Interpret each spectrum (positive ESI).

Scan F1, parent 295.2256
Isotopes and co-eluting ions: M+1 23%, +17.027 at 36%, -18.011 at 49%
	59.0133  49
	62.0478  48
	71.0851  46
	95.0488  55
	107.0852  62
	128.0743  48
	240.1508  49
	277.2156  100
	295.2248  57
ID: Composition C18H31O3+; not identified further. It comes off at 3.5 min. Energy setting: 35.
Assigned peaks: m/z 295.2248 C18H31O3+ (precursor); m/z 277.2156 C18H29O2+ (loss of H2O); m/z 107.0852 C8H11+; m/z 95.0488 C6H7O+; m/z 71.0851 C5H11+; m/z 59.0133 C2H3O2+

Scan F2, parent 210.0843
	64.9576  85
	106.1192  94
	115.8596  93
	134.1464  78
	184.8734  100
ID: Best ion formula, uncertain: C7H13N3NaO3+. Another ion of the same compound would help confirm this. Some main peaks are unassigned, so the spectrum may be mixed. It comes off at 3.5 min. Energy setting: 35.

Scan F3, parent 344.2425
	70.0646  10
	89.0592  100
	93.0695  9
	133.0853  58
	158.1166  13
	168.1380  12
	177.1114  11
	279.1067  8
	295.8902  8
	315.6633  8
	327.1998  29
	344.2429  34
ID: Best ion formula, uncertain: C18H34NO5+. A better scan would help confirm this. The spectrum may be mixed. It comes off at 3.5 min. Energy setting: 35.
Assigned peaks: m/z 344.2429 C18H34NO5+ (precursor); m/z 168.1380 C10H18NO+; m/z 158.1166 C8H16NO2+; m/z 93.0695 C7H9+; m/z 70.0646 C4H8N+

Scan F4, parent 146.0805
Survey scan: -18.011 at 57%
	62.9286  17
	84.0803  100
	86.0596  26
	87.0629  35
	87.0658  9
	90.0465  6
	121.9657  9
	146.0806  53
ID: Ion C6H12NO3+, likely [M+H]+ of C6H11NO3; structure open. A better scan would help confirm this. It comes off at 3.5 min. Energy setting: 35.
Assigned peaks: m/z 146.0806 C6H12NO3+ (precursor); m/z 86.0596 C4H8NO+ (loss of C2H4O2); m/z 84.0803 C5H10N+ (loss of CH2O3)

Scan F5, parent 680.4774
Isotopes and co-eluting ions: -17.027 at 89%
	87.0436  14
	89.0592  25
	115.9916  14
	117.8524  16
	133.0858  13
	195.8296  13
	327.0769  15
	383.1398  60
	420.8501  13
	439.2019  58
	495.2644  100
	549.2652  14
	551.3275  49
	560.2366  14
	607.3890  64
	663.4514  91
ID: Ion C42H67NO4P+, likely [M+NH4]+ of C42H63O4P; structure open. It comes off at 3.5 min. Energy setting: 35.
Chance of each structure for C42H63O4P [M+NH4]+: 30% Tris(2,4-di-tert-butylphenyl)phosphate, CC(C)(C)c1ccc(OP(=O)(Oc2ccc(C(C)(C)C)cc2C(C)(C)C)Oc2ccc(C(C)(C)C)cc2C(C)(C)C)c(C(C)(C)C)c1; 70% none of these
Assigned peaks: m/z 663.4514 C42H64O4P+ (loss of NH3); m/z 607.3890 C38H56O4P+ (loss of C4H11N); m/z 551.3275 C34H48O4P+; m/z 495.2644 C30H40O4P+; m/z 439.2019 C26H32O4P+; m/z 383.1398 C22H24O4P+; m/z 327.0769 C18H16O4P+

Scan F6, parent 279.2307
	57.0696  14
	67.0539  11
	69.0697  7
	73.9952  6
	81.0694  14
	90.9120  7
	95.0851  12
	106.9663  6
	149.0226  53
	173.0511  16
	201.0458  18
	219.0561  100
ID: Composition C18H31O2+; not identified further. A better scan would help confirm this. The spectrum may be mixed. It comes off at 3.5 min. Energy setting: 35.

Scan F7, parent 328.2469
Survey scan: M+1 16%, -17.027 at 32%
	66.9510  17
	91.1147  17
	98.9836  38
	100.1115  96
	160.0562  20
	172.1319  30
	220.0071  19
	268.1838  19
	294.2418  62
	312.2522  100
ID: Best ion formula, uncertain: C18H34NO4+. It comes off at 3.5 min. Energy setting: 35.

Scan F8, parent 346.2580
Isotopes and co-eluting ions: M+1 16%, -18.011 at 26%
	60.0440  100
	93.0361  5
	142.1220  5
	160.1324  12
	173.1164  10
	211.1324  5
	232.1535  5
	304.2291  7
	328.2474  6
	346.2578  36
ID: Best ion formula, uncertain: C18H36NO5+. A better scan would help confirm this. It comes off at 3.6 min. Energy setting: 35.
Assigned peaks: m/z 346.2578 C18H36NO5+ (precursor); m/z 328.2474 C18H34NO4+ (loss of H2O); m/z 232.1535 C11H22NO4+; m/z 173.1164 C9H17O3+; m/z 160.1324 C8H18NO2+; m/z 142.1220 C8H16NO+; m/z 60.0440 C2H6NO+

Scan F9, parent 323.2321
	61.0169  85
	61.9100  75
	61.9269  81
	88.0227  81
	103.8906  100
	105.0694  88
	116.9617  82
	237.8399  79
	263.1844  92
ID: Best ion formula, uncertain: C18H31N2O3+. A better scan would help confirm this. Some main peaks are unassigned, so the spectrum may be mixed. It comes off at 3.6 min. Energy setting: 35.

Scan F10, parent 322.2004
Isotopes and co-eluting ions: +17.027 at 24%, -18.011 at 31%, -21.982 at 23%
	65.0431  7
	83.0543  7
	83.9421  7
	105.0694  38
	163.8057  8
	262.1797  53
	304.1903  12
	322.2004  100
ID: Ion C18H28NO4+, likely [M+H]+ of C18H27NO4; structure open. It comes off at 3.6 min. Energy setting: 35.
Assigned peaks: m/z 322.2004 C18H28NO4+ (precursor); m/z 262.1797 C16H24NO2+ (loss of C2H4O2); m/z 105.0694 C8H9+

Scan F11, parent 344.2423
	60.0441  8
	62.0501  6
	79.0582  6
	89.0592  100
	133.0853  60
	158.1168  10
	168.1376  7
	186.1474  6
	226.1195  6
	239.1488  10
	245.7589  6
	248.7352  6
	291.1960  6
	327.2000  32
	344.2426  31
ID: Best ion formula, uncertain: C18H34NO5+. A better scan would help confirm this. The spectrum may be mixed. It comes off at 3.6 min. Energy setting: 35.
Assigned peaks: m/z 344.2426 C18H34NO5+ (precursor); m/z 186.1474 C10H20NO2+; m/z 168.1376 C10H18NO+; m/z 158.1168 C8H16NO2+; m/z 60.0441 C2H6NO+

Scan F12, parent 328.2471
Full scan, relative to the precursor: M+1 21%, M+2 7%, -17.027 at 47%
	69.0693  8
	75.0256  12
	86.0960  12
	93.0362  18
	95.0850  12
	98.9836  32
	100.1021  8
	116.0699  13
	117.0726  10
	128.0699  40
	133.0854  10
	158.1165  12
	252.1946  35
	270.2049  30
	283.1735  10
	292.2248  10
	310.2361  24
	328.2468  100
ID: Best ion formula, uncertain: C18H34NO4+. A better scan would help confirm this. It comes off at 3.6 min. Energy setting: 35.
Assigned peaks: m/z 328.2468 C18H34NO4+ (precursor); m/z 310.2361 C18H32NO3+ (loss of H2O); m/z 292.2248 C18H30NO2+ (loss of 2 H2O); m/z 270.2049 C15H28NO3+ (loss of C3H6O); m/z 252.1946 C15H26NO2+ (loss of C3H8O2); m/z 158.1165 C8H16NO2+; m/z 128.0699 C6H10NO2+; m/z 116.0699 C5H10NO2+; m/z 95.0850 C7H11+; m/z 86.0960 C5H12N+; m/z 69.0693 C5H9+

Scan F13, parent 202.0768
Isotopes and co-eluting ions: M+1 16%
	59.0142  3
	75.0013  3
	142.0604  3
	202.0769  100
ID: Reads as inorganic or metal-containing ion. A better scan would help confirm this. It comes off at 3.6 min. Energy setting: 35.

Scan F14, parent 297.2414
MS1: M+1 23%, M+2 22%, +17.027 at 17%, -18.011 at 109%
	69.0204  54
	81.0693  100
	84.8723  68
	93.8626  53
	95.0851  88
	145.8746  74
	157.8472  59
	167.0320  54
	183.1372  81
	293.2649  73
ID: Ion C18H33O3+, likely [M+H]+ of C18H32O3; structure open. Some main peaks are unassigned, so the spectrum may be mixed. It comes off at 3.6 min. Energy setting: 35.

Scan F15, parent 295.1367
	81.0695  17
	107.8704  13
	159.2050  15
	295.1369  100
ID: Composition C11H20N4NaO4+; not identified further. Another ion of the same compound would help confirm this. The spectrum may be mixed. It comes off at 3.6 min. Energy setting: 35.

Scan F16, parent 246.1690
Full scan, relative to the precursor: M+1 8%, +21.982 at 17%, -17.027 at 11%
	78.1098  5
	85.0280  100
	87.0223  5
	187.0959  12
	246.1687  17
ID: Best ion formula, uncertain: C12H24NO4+. It comes off at 3.6 min. Energy setting: 35.
Assigned peaks: m/z 246.1687 C12H24NO4+ (precursor); m/z 187.0959 C9H15O4+ (loss of C3H9N); m/z 85.0280 C4H5O2+

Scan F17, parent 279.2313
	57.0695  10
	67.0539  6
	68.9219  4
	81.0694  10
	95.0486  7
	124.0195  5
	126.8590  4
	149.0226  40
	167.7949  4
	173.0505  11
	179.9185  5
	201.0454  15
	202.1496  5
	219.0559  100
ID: Composition C18H31O2+; not identified further. A better scan would help confirm this. The spectrum may be mixed. It comes off at 3.6 min. Energy setting: 35.

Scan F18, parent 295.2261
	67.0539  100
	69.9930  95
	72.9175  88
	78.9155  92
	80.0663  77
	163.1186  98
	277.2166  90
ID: Composition C18H31O3+; not identified further. A better scan would help confirm this. The spectrum may be mixed. It comes off at 3.6 min. Energy setting: 35.

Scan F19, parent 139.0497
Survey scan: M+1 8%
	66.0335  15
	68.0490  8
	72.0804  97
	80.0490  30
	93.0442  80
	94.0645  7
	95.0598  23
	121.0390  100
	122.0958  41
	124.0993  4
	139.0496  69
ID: Tentatively Urocanic acid, O=C(O)C=Cc1cnc[nH]1 (C6H6N2O2, [M+H]+). It comes off at 3.6 min. Energy setting: 35.
Chance of each structure for C6H6N2O2 [M+H]+: 67% Urocanic acid, O=C(O)C=Cc1cnc[nH]1; 4% 1H-1,4-diazepine-7-carboxylic acid, O=C(O)C1=CC=NC=CN1; 4% 1H-diazepine-7-carboxylic acid, O=C(O)C1=CC=CC=NN1; 25% none of these
Assigned peaks: m/z 139.0496 C6H7N2O2+ (precursor); m/z 121.0390 C6H5N2O+ (loss of H2O); m/z 95.0598 C5H7N2+ (loss of CO2); m/z 93.0442 C5H5N2+ (loss of CH2O2); m/z 80.0490 C5H6N+ (loss of CHNO2); m/z 68.0490 C4H6N+ (loss of C2HNO2); m/z 66.0335 C4H4N+ (loss of C2H3NO2)

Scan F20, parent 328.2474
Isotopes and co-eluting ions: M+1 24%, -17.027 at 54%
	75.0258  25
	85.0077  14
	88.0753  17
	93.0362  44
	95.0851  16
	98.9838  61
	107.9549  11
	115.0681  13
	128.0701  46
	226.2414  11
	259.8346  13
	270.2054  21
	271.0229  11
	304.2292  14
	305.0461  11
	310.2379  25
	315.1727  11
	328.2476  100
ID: Best ion formula, uncertain: C18H34NO4+. A better scan would help confirm this. It comes off at 3.6 min. Energy setting: 35.

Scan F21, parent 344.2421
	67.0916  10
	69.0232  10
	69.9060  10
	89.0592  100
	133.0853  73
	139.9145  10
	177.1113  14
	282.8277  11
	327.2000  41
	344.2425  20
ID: Best ion formula, uncertain: C18H34NO5+. A better scan would help confirm this. The spectrum may be mixed. It comes off at 3.6 min. Energy setting: 35.

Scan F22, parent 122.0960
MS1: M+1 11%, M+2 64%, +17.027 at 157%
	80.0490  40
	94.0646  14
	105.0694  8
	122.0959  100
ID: Ion C8H12N+, likely [M+H]+ of C8H11N; structure open. It comes off at 3.7 min. Energy setting: 35.
Chance of each structure for C8H11N [M+H]+: 14% 4,5,6,7-tetrahydro-1H-indole, c1cc2c([nH]1)CCCC2; 86% none of these
Assigned peaks: m/z 122.0959 C8H12N+ (precursor); m/z 105.0694 C8H9+ (loss of NH3); m/z 94.0646 C6H8N+ (loss of C2H4); m/z 80.0490 C5H6N+ (loss of C3H6)

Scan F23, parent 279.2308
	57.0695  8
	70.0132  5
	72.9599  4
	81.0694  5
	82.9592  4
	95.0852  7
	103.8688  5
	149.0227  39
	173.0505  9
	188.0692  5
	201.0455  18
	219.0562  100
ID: Best ion formula, uncertain: C18H31O2+. Another ion of the same compound would help confirm this. Some main peaks are unassigned, so the spectrum may be mixed. The spectrum may be mixed. It comes off at 3.7 min. Energy setting: 35.

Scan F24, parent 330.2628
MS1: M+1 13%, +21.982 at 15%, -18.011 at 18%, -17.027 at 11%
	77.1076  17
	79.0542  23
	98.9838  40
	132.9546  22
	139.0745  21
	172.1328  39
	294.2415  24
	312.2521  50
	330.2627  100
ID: Best ion formula, uncertain: C18H36NO4+. It comes off at 3.7 min. Energy setting: 35.
Chance of each structure for C18H35NO4 [M+H]+: 18% CC1NC(CCCCCCCCCC(O)CC(=O)O)CCC1O; 82% none of these
Assigned peaks: m/z 330.2627 C18H36NO4+ (precursor); m/z 312.2521 C18H34NO3+ (loss of H2O); m/z 294.2415 C18H32NO2+ (loss of 2 H2O); m/z 172.1328 C9H18NO2+; m/z 139.0745 C8H11O2+; m/z 79.0542 C6H7+

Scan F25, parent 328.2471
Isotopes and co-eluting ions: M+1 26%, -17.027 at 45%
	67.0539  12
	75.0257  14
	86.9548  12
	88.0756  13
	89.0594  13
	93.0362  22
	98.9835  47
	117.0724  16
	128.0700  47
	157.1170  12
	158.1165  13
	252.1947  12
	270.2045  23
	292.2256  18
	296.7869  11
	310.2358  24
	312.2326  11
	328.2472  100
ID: Best ion formula, uncertain: C18H34NO4+. It comes off at 3.7 min. Energy setting: 35.

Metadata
Organism: Homo sapiens
Instrument: Obitrap ID-X Tribrid
Sample: time: 872 days post-mortem; method: HILIC, positive ESI, metabolomics; clinical group: deceased body donor; decomposition stage: Skeletonised; material: tibial bone
Dataset: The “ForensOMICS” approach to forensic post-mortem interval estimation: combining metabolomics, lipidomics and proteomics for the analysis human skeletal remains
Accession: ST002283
